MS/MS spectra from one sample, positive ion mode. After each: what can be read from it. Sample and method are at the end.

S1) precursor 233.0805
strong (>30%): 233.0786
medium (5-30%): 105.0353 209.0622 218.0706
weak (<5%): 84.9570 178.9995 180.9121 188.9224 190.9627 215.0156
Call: Best ion formula, uncertain: C13H13O4+. This scan alone may not settle the call. Retention 12.5 min.

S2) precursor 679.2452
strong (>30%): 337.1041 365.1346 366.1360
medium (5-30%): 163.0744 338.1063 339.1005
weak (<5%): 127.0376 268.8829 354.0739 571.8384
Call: Best ion formula, uncertain: C35H35N8O5S+. This scan alone may not settle the call. Estimated probability 0.72. Retention 12.5 min.
Possible structures for C35H34N8O5S [M+H]+ (probability): [C-]#[N+]C(=Cc1cc2c(s1)-c1ccc(N(C)CCOC(=O)NCc3ccc(COc4nc(N)nc5nc[nH]c45)cc3)cc1C2(C)C)C(=O)OC 0.21 | COC(=O)C(C#N)=Cc1cc2c(s1)-c1ccc(N(C)CCOC(=O)NCc3ccc(COc4nc(N)nc5nc[nH]c45)cc3)cc1C2(C)C 0.10 | none of these 0.69
Peak assignments: m/z 163.0744 C10H11O2+

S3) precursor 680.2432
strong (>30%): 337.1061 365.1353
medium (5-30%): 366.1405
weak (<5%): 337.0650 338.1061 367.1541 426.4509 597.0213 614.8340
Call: Best ion formula, uncertain: C35H35N8O5S+. The selected precursor is its M+1 isotope peak. Estimated probability 0.56. Retention 12.6 min.

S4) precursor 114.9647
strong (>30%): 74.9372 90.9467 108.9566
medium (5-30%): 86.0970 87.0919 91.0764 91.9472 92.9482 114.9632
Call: Reads as inorganic or metal-containing ion. Estimated probability 0.80. Retention 12.6 min.

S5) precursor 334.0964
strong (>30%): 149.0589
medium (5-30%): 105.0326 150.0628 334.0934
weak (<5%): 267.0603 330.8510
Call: No confident match or formula. Retention 12.7 min.

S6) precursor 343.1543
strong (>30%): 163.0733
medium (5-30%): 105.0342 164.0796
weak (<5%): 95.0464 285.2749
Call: Composition C20H23O5+; not identified further. This scan alone may not settle the call. Much of the strong signal is not assigned to this ion. Retention 12.8 min.

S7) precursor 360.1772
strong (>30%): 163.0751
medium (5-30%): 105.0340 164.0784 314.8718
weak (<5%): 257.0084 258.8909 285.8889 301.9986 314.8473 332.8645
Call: Likely Di(propylene glycol) dibenzoate, CC(COCC(C)OC(=O)c1ccccc1)OC(=O)c1ccccc1 or a close isomer (C20H22O5, [M+NH4]+). Likely class: Benzene and substituted derivatives. This scan alone may not settle the call. Estimated probability 0.72. Retention 12.8 min.
Possible structures for C20H22O5 [M+NH4]+ (probability): Di(propylene glycol) dibenzoate, CC(COCC(C)OC(=O)c1ccccc1)OC(=O)c1ccccc1 0.42 | 2-(2-benzoyloxypropoxy)propyl benzoate, CC(COC(=O)c1ccccc1)OCC(C)OC(=O)c1ccccc1 0.17 | 2-(1-benzoyloxypropan-2-yloxy)propyl benzoate, CC(COC(=O)c1ccccc1)OC(C)COC(=O)c1ccccc1 0.09 | 3-(3-benzoyloxypropoxy)propyl benzoate, O=C(OCCCOCCCOC(=O)c1ccccc1)c1ccccc1 0.07 | none of these 0.25
Peak assignments: m/z 163.0751 C10H11O2+ | m/z 105.0340 C7H5O+

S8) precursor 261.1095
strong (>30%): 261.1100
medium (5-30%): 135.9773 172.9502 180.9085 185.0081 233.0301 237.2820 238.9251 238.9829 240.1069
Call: Composition C13H18NaO4+; not identified further. This ion alone may not settle the call. Retention 12.8 min.

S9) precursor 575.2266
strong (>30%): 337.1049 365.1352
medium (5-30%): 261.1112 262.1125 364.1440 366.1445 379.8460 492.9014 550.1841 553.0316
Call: Best ion formula, uncertain: C31H36NaO9+. This scan alone may not settle the call. Estimated probability 0.73. Retention 12.8 min.
Peak assignments: m/z 364.1440 C24H21NaO2+• | m/z 261.1112 C15H17O4+

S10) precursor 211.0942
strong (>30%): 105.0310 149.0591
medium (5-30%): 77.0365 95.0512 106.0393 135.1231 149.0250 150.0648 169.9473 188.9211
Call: Best ion formula, uncertain: C9H16NaO4+. This spectrum alone may not be enough to confirm it. Retention 12.9 min.

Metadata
Source: Homo sapiens
Mass spectrometer: maXis
Sample metadata: material: feces
Data set: Danone fermentation study
Tags: fecal, fermentation, fermented foods
MassIVE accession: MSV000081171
